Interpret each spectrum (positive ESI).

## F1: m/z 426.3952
166.121 : 19.0 C10H16NO+
184.134 : 33.6 C10H18NO2+
240.274 : 12.5
241.275 : 11.8
242.285 : 55.4 C16H36N+
243.286 : 17.7
243.880 : 12.1
408.385 : 100.0 C26H50NO2+ (H2O lost)
409.387 : 36.3
426.395 : 83.4 C26H52NO3+ (precursor)
Assignment: Ion formula probably C26H52NO3+. This scan alone may not settle the call. Retention time: 10.6 min.

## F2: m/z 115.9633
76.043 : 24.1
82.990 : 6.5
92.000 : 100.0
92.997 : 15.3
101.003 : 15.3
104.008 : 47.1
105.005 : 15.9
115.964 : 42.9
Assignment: Likely inorganic or metal-containing ion. This scan alone may not settle the call. Retention time: 10.9 min.

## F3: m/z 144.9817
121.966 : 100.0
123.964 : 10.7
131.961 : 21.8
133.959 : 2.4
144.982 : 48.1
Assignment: Likely inorganic or metal-containing ion. Retention time: 11.0 min.

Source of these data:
Species: Citrus sinensis
Acquired on: maXis 4G
Strain: Valencia orange
Extract: ethanol
Material: leaf
Study: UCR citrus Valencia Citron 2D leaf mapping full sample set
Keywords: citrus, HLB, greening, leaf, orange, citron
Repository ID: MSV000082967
